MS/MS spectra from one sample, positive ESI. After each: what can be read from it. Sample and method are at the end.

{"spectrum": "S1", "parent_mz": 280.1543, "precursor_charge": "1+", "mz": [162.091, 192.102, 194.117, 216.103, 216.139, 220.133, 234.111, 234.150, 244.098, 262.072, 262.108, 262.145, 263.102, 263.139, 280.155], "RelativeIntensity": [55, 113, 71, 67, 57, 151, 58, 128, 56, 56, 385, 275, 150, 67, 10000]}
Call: Ion formula C15H22NO4+; adduct and structure open. (p = 0.99). Observed at 1.5 min.
Annotated peaks: 162.091 C10H12NO+; 192.102 C11H14NO2+; 194.117 C11H16NO2+; 216.103 C13H14NO2+; 216.139 C14H18NO+; 220.133 C13H18NO2+; 234.150 C14H20NO2+; 262.145 C15H20NO3+; 280.155 C15H22NO4+ precursor

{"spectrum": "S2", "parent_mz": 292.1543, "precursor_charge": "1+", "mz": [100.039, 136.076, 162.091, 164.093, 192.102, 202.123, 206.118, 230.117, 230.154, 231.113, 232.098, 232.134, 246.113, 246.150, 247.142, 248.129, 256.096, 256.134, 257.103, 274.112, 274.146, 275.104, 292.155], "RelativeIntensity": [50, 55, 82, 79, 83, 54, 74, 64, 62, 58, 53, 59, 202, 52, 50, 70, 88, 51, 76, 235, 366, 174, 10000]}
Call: Ion formula C16H22NO4+; adduct and structure open. Observed at 1.6 min.

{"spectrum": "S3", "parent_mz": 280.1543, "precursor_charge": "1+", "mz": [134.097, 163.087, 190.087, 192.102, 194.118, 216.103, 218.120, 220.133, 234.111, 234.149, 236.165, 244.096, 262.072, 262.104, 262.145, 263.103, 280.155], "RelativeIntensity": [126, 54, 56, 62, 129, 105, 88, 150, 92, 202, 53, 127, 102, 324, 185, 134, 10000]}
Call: Ion formula C15H22NO4+; adduct and structure open. A better scan would help confirm this. Observed at 1.6 min.

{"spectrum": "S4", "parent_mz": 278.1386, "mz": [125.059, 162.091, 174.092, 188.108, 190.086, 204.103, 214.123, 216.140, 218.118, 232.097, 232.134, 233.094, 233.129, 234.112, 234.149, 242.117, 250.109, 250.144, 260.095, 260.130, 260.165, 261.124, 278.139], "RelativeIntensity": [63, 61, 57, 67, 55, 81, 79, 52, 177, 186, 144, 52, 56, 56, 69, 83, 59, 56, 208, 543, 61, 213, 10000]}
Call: C15H20NO4+; most likely C15H19NO4 as [M+H]+. No structure assigned. (p = 0.73). Observed at 1.6 min.
Annotated peaks: 125.059 C7H9O2+; 162.091 C10H12NO+; 174.092 C11H12NO+; 188.108 C12H14NO+; 190.086 C11H12NO2+; 204.103 C12H14NO2+; 214.123 C14H16NO+; 218.118 C13H16NO2+; 232.097 C13H14NO3+; 232.134 C14H18NO2+; 234.112 C13H16NO3+; 234.149 C14H20NO2+; 242.117 C15H16NO2+; 250.144 C14H20NO3+; 278.139 C15H20NO4+ precursor

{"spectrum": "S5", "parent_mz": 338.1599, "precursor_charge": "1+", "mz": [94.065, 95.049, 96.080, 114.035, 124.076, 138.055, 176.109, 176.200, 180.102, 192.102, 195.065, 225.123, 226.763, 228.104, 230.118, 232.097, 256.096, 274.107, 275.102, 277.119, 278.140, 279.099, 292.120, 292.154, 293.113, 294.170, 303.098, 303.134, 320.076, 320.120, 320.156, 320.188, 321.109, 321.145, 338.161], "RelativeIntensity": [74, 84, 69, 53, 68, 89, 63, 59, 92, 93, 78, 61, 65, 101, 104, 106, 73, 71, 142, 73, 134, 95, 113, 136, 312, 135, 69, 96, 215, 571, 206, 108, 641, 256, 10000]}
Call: Tentative composition C17H24NO6+. A better scan would help confirm this. Observed at 1.5 min.

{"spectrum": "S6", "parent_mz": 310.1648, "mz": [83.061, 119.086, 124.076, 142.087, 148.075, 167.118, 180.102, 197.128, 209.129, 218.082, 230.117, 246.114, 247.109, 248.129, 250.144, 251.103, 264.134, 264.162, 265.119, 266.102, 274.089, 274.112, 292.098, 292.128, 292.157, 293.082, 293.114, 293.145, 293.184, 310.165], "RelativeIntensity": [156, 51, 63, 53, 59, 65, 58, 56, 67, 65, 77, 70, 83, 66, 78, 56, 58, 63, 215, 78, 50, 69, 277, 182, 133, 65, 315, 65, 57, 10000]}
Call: Tentative composition C16H24NO5+. Another ion of the same compound would help confirm this. Observed at 1.5 min.

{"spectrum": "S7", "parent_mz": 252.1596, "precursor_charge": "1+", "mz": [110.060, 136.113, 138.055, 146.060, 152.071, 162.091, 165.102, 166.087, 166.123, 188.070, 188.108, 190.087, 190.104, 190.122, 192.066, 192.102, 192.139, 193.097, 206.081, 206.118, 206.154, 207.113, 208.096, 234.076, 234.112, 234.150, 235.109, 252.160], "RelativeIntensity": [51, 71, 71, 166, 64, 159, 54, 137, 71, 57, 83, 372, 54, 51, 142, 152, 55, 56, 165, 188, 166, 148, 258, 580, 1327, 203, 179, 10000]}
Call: Tentative composition C14H22NO3+. Observed at 1.5 min.

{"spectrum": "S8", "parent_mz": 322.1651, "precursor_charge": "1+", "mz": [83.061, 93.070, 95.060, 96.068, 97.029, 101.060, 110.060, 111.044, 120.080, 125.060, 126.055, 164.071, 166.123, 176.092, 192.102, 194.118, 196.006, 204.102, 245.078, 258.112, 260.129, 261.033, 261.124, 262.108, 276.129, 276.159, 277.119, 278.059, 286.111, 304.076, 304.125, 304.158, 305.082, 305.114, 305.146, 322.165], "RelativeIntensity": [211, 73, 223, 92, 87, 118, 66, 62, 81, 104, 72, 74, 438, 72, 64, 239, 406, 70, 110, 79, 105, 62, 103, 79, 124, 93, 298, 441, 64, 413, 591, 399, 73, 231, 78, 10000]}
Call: Tentative composition C17H24NO5+. A better scan would help confirm this. Observed at 1.6 min.

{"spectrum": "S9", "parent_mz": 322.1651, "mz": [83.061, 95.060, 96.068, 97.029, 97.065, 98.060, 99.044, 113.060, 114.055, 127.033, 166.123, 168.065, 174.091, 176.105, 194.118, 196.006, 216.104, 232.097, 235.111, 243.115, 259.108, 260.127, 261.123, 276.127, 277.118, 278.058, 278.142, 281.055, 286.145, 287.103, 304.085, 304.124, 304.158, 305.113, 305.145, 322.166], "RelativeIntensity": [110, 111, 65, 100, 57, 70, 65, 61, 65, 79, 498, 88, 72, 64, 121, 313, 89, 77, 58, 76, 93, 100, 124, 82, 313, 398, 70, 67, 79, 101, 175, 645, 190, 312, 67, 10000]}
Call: Tentative composition C17H24NO5+. A better scan would help confirm this. Observed at 1.5 min.

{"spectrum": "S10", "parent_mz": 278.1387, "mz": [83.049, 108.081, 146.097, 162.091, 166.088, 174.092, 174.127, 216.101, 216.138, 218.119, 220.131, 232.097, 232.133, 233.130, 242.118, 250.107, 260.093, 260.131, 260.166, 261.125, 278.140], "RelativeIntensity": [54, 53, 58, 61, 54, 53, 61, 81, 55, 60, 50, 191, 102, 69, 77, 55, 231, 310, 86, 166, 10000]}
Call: C15H20NO4+; most likely C15H19NO4 as [M+H]+. No structure assigned. Observed at 1.5 min.

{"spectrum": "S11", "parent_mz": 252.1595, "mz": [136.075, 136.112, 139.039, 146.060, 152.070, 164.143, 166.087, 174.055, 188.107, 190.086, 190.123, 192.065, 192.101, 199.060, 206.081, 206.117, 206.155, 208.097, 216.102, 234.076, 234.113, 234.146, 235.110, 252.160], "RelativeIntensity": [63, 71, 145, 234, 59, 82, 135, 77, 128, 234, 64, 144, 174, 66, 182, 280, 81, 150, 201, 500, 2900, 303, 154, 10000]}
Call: Tentative composition C14H22NO3+. Observed at 1.6 min.

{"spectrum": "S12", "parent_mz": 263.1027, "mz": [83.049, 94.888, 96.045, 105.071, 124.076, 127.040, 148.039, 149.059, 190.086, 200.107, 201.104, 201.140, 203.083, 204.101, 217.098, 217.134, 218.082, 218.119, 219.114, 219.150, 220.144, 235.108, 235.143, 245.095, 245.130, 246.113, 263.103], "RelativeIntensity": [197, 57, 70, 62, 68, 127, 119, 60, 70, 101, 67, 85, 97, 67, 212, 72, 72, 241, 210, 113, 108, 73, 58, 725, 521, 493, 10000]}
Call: Ion formula C13H15N2O4+; adduct and structure open. Observed at 1.4 min.

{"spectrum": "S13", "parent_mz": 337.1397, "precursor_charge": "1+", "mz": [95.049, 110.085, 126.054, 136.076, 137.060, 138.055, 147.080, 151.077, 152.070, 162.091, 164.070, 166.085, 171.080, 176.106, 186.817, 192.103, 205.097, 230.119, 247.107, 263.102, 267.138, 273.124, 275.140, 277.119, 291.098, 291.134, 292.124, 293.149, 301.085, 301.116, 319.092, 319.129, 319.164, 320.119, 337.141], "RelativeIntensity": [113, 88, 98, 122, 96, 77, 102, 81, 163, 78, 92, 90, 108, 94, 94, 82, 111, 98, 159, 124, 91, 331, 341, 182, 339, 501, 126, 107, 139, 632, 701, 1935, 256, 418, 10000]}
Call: Tentative composition C16H21N2O6+. (p = 0.73). Observed at 1.5 min.
Annotated peaks: 95.049 C6H7O+; 136.076 C8H10NO+; 137.060 C8H9O2+; 147.080 C10H11O+; 152.070 C8H10NO2+; 162.091 C10H12NO+; 164.070 C9H10NO2+; 171.080 C12H11O+; 176.106 C11H14NO+; 192.103 C11H14NO2+; 205.097 C11H13N2O2+; 247.107 C13H15N2O3+; 263.102 C13H15N2O4+; 273.124 C15H17N2O3+; 275.140 C15H19N2O3+; 277.119 C14H17N2O4+; 291.098 C14H15N2O5+; 291.134 C15H19N2O4+; 293.149 C15H21N2O4+; 319.129 C16H19N2O5+; 337.141 C16H21N2O6+ precursor

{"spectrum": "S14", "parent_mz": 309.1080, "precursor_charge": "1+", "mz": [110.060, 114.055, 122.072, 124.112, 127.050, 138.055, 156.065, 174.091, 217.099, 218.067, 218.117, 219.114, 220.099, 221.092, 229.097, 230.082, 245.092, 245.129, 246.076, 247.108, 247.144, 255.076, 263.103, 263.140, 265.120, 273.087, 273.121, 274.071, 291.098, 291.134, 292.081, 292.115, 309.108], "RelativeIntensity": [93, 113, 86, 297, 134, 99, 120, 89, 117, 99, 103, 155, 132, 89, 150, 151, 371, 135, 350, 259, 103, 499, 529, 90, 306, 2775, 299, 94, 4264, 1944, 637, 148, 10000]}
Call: C14H17N2O6+; most likely C14H16N2O6 as [M+H]+. No structure assigned. (p = 0.87). Observed at 1.4 min.
Annotated peaks: 124.112 C8H14N+; 245.092 C13H13N2O3+; 246.076 C13H12NO4+; 247.108 C13H15N2O3+; 255.076 C14H11N2O3+; 263.103 C13H15N2O4+; 265.120 C13H17N2O4+; 273.087 C14H13N2O4+; 291.098 C14H15N2O5+; 292.081 C14H14NO6+; 309.108 C14H17N2O6+ precursor

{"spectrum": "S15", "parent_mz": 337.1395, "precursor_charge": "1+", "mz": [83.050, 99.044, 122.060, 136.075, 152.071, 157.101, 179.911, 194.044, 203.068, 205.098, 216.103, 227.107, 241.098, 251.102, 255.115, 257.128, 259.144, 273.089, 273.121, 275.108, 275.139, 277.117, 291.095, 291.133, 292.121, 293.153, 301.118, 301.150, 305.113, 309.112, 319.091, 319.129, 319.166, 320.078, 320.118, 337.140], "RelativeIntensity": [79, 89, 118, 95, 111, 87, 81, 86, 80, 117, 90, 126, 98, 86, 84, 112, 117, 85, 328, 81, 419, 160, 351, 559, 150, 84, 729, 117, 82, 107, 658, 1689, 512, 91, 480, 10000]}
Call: C16H21N2O6+; most likely C16H20N2O6 as [M+H]+. No structure assigned. A better scan would help confirm this. (p = 0.71). Observed at 1.6 min.
Annotated peaks: 83.050 C5H7O+; 99.044 C5H7O2+; 122.060 C7H8NO+; 136.075 C8H10NO+; 152.071 C8H10NO2+; 157.101 C12H13+; 216.103 C13H14NO2+; 227.107 C15H15O2+; 241.098 C14H13N2O2+; 257.128 C15H17N2O2+; 259.144 C15H19N2O2+; 273.121 C12H19NO6+•; 275.139 C15H19N2O3+; 291.133 C15H19N2O4+; 301.118 C16H17N2O4+; 305.113 C15H17N2O5+; 319.129 C16H19N2O5+; 337.140 C16H21N2O6+ precursor

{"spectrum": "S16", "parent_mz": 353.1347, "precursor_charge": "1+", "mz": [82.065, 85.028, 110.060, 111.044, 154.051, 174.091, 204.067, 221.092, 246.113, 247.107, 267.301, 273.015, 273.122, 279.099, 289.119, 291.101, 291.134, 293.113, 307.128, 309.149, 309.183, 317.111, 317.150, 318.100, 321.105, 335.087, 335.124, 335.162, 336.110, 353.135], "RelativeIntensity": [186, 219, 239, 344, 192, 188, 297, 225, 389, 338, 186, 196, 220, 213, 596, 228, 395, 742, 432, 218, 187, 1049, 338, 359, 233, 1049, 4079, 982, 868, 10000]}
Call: Tentative composition C16H21N2O7+. A better scan would help confirm this. (p = 0.83). Observed at 1.5 min.
Annotated peaks: 82.065 C5H8N+; 85.028 C4H5O2+; 110.060 C6H8NO+; 111.044 C6H7O2+; 154.051 C7H8NO3+; 174.091 C11H12NO+; 221.092 C11H13N2O3+; 246.113 C14H16NO3+; 289.119 C15H17N2O4+; 291.134 C15H19N2O4+; 293.113 C14H17N2O5+; 307.128 C15H19N2O5+; 335.124 C16H19N2O6+; 353.135 C16H21N2O7+ precursor

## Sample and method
Source given for the study: environmental samples
Instrument: Q Exactive
Study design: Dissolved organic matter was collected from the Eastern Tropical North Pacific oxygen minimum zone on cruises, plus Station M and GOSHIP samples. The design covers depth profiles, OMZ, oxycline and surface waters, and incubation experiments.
Extract: solid phase extraction (PPL), methanol
Material: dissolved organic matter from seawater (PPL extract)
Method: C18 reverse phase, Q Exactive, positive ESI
Project: Lab ETNP 2017 and 2018
MassIVE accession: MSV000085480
